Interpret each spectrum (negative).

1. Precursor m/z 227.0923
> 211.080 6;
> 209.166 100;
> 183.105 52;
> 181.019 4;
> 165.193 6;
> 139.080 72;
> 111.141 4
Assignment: Best ion formula, uncertain: C11H15O5-. Much of the strong signal is not assigned to this ion. It comes off at 52.8 min. Energy setting: 35.

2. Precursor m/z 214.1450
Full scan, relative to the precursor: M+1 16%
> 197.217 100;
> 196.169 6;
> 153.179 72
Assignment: Best ion formula, uncertain: C11H20NO3-. This scan alone may not settle the call. Much of the strong signal is not assigned to this ion. It comes off at 53.1 min. Energy setting: 35.

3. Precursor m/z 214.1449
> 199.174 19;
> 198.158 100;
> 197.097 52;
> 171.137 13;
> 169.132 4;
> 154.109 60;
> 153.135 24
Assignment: Best ion formula, uncertain: C11H20NO3-. This scan alone may not settle the call. Much of the strong signal is not assigned to this ion. The spectrum may be mixed. It comes off at 53.2 min. Energy setting: 35.

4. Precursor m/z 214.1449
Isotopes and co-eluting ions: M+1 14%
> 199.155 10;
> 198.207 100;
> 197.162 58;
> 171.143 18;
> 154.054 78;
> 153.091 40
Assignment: Best ion formula, uncertain: C11H20NO3-. This scan alone may not settle the call. Much of the strong signal is not assigned to this ion. It comes off at 53.3 min. Energy setting: 35.

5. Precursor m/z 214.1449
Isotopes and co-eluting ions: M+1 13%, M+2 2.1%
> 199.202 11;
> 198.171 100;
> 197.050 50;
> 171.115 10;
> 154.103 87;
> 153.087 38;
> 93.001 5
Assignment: Best ion formula, uncertain: C11H20NO3-. This scan alone may not settle the call. Much of the strong signal is not assigned to this ion. It comes off at 53.4 min. Energy setting: 35.

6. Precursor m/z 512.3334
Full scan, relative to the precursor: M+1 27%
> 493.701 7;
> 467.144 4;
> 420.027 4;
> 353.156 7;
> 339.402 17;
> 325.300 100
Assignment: Ranked ion formulas (unconfirmed): C26H46N3O7- (score 0.09, explains 24%). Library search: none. It comes off at 53.6 min. Energy setting: 35.

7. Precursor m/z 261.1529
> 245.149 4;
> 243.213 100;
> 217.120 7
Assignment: Ion formula C13H25O3S-; adduct and structure open. This scan alone may not settle the call. Much of the strong signal is not assigned to this ion. It comes off at 53.9 min. Energy setting: 35.

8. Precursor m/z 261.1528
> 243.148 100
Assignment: Ion formula C13H25O3S-; adduct and structure open. This scan alone may not settle the call. Much of the strong signal is not assigned to this ion. It comes off at 54.1 min. Energy setting: 35.

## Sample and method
Mass spectrometer: LTQ-FT (Thermo Fisher Scientific)
Sample metadata: blank or medium control
Title: LC-MS analysis of parsley
Accession: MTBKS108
